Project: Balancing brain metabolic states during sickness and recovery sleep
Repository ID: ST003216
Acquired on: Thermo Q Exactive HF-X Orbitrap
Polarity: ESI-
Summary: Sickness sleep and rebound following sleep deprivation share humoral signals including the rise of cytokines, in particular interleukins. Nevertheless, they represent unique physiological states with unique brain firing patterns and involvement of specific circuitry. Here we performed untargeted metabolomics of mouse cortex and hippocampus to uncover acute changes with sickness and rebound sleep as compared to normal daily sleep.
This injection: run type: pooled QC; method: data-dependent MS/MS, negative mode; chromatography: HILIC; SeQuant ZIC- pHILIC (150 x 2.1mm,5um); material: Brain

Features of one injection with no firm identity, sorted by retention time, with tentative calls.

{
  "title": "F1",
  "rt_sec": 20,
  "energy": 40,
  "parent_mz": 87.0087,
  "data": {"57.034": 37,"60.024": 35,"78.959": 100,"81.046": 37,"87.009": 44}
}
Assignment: C3H3O3-; most likely C3H4O3 as [M-H]-. No structure assigned. The spectrum may be mixed.

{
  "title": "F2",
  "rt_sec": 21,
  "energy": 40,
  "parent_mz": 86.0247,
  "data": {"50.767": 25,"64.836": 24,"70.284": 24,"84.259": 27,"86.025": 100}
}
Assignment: Composition C3H4NO2-; not identified further. Another ion of the same compound would help confirm this. The spectrum may be mixed.

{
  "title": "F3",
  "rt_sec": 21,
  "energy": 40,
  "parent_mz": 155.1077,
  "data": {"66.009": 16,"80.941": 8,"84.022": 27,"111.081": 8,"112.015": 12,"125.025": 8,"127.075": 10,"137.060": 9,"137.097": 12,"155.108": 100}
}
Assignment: C9H15O2-; most likely C9H16O2 as [M-H]-. No structure assigned. The spectrum may be mixed.

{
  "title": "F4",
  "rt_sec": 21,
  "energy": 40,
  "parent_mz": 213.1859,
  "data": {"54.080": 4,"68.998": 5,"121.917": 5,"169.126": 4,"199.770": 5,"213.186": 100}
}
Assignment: Tentative composition C13H25O2-.

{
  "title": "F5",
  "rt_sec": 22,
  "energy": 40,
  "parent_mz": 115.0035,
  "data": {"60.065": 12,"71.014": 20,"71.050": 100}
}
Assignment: Composition C4H3O4-; not identified further. The spectrum may be mixed.

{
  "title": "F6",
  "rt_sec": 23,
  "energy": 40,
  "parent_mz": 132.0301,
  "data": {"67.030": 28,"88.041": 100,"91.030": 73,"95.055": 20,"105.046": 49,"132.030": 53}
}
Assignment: Composition C4H6NO4-; not identified further.

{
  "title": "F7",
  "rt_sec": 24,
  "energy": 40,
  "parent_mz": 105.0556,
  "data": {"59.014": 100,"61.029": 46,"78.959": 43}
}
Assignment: [M-H]- of C4H10O3; a weak lead is Diethylene glycol, OCCOCCO or something close to it. Likely class: Organooxygen compounds. (p = 0.51).
Ranked candidates for C4H10O3 [M-H]-: Diethylene glycol, OCCOCCO, p=0.47 | none of these, p=0.53
Annotated peaks: 61.029 C2H5O2- loss of C2H4O | 59.014 C2H3O2- loss of C2H6O

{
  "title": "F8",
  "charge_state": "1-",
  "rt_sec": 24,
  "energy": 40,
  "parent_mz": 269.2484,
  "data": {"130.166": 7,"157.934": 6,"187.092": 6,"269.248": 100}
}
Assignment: Composition C17H33O2-; not identified further.

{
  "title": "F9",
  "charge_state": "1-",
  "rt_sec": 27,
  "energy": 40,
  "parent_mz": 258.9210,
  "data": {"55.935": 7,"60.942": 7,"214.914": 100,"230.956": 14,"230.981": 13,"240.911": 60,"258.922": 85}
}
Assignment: Reads as inorganic or metal-containing ion. (p = 0.65)

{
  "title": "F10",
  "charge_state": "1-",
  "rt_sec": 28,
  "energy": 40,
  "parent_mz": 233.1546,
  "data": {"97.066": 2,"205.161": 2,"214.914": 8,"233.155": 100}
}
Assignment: C15H21O2-; most likely C15H22O2 as [M-H]-. No structure assigned.

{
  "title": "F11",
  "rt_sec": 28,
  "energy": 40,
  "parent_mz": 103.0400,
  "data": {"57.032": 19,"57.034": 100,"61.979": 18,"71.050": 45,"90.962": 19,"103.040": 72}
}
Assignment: Composition C4H7O3-; not identified further.

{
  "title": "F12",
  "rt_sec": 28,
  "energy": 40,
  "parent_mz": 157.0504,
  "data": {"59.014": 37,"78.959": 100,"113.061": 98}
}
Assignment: Composition C7H9O4-; not identified further. (p = 0.98) The spectrum may be mixed.
Annotated peaks: 113.061 C6H9O2- loss of CO2 | 59.014 C2H3O2- loss of C5H6O2

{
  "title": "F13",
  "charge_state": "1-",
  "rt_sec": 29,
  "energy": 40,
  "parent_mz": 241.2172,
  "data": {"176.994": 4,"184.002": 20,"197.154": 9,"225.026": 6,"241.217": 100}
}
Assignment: Tentative composition C15H29O2-.

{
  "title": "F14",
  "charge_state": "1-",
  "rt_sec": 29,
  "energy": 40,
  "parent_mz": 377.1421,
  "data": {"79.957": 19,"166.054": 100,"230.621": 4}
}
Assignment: Tentative composition C12H29N2O7S2-. (p = 0.52).
Annotated peaks: 166.054 C5H12NO3S-

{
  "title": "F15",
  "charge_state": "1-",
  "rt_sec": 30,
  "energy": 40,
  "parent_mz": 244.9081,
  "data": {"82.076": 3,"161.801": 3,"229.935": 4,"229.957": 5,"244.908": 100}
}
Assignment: Tentative composition C8Cl3N2O-.

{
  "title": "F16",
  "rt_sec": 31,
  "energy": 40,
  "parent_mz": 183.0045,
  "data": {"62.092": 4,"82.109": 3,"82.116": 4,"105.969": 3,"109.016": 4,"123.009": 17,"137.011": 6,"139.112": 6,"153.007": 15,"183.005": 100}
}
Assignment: C6H3N2O5-; most likely C6H4N2O5 as [M-H]-. No structure assigned. The spectrum may be mixed.

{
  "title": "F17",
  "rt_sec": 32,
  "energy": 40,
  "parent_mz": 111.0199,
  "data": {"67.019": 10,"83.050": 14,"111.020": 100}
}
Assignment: C4H3N2O2-; most likely C4H4N2O2 as [M-H]-. No structure assigned. The spectrum may be mixed.

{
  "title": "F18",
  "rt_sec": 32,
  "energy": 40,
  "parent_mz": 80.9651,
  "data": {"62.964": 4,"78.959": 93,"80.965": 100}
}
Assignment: Reads as inorganic or metal-containing ion. (p = 0.65)

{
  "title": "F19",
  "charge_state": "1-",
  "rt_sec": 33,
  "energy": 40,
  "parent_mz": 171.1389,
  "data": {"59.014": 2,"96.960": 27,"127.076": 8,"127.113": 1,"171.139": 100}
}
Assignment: C10H19O2-; most likely C10H20O2 as [M-H]-. No structure assigned.

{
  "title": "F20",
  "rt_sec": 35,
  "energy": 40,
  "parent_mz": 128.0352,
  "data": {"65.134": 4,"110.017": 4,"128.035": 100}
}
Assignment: Composition C5H6NO3-; not identified further. This scan alone may not settle the call.

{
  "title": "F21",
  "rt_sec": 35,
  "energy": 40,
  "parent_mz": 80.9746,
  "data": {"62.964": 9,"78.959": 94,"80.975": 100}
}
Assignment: Reads as inorganic or metal-containing ion. (p = 0.65) The spectrum may be mixed.

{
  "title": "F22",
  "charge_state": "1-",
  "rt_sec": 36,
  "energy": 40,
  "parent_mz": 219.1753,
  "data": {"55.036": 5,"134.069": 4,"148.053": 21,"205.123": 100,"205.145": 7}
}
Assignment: Tentative composition C15H23O-. Much of the strong signal is not assigned to this ion.

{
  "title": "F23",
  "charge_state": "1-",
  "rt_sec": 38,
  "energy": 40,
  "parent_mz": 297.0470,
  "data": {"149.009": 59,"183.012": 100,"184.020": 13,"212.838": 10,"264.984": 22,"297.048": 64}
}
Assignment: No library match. Tentative formulas, best first: C10H17O6S2-, score 0.75. Top candidate: [M-H]- of C10H18O6S2. The spectrum may be mixed.

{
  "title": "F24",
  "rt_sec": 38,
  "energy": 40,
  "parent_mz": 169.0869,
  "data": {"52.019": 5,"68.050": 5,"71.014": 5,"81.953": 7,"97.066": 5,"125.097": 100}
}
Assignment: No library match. Tentative formulas, best first: C9H13O3-, score 0.72. Top candidate: [M-H]- of C9H14O3. Under C9H13O3-: peaks explained: 125.097 C8H13O-, 97.066 C6H9O-, 71.014 C3H3O2-. Mass differences fit CO2 to 125.097. The spectrum may be mixed.

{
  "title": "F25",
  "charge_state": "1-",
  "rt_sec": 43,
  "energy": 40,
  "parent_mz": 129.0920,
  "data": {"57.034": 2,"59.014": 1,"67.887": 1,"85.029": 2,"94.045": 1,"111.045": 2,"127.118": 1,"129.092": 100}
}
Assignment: Composition C7H13O2-; not identified further. This scan alone may not settle the call.

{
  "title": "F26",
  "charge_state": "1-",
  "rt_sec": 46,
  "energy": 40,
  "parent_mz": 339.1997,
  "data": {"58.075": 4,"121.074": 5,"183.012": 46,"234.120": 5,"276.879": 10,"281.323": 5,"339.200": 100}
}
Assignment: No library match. Tentative formulas, best first: C19H31O3S-, score 0.10.

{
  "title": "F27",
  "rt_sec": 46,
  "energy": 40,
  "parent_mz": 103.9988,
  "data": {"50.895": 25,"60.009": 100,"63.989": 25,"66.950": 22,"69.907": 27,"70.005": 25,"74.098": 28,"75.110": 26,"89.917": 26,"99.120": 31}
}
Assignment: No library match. No confident formula. Mass differences fit CO2 to 60.009.

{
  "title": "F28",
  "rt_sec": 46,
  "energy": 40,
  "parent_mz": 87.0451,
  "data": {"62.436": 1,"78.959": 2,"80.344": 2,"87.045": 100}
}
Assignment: Composition C4H7O2-; not identified further. Another ion of the same compound would help confirm this.

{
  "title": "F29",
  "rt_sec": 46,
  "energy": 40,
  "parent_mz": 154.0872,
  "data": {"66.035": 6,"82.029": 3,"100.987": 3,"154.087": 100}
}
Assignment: C8H12NO2-; most likely C8H13NO2 as [M-H]-. No structure assigned. (p = 0.89).
Annotated peaks: 154.087 C8H12NO2- (precursor) | 82.029 C4H4NO- loss of C4H8O | 66.035 C4H4N- loss of C4H8O2

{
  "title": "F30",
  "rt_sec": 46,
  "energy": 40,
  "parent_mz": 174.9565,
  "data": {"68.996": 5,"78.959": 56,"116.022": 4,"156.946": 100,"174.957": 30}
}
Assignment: [M-H]- of CH6O6P2; a weak lead is Medronic acid, O=P(O)(O)CP(=O)(O)O or something close to it. Likely class: Organic phosphonic acids and derivatives. (p = 0.51).
Ranked candidates for CH6O6P2 [M-H]-: Medronic acid, O=P(O)(O)CP(=O)(O)O, p=0.46 | [hydroxy(hydroxymethyl)phosphoryl]phosphonic acid, O=P(O)(O)P(=O)(O)CO, p=0.04 | none of these, p=0.50
Annotated peaks: 174.957 CH5O6P2- (precursor) | 156.946 CH3O5P2- loss of H2O | 78.959 O3P- loss of CH5O3P

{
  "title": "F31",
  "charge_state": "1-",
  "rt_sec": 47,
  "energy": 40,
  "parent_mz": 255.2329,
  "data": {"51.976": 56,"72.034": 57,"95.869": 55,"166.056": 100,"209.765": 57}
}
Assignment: Composition C16H31O2-; not identified further. Much of the strong signal is not assigned to this ion.

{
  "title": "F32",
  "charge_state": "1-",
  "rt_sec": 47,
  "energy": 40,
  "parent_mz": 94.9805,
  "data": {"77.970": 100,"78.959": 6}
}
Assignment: Tentative composition CH3O3S-. This spectrum alone may not be enough to confirm it. Much of the strong signal is not assigned to this ion.

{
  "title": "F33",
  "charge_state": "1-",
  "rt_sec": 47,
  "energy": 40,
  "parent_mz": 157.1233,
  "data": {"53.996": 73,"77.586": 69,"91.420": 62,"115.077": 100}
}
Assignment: Composition C9H17O2-; not identified further. This scan alone may not settle the call. Much of the strong signal is not assigned to this ion.

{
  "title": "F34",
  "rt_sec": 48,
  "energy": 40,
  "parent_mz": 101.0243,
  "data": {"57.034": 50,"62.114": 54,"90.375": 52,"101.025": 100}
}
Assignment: Composition C4H5O3-; not identified further. Another ion of the same compound would help confirm this. The spectrum may be mixed.
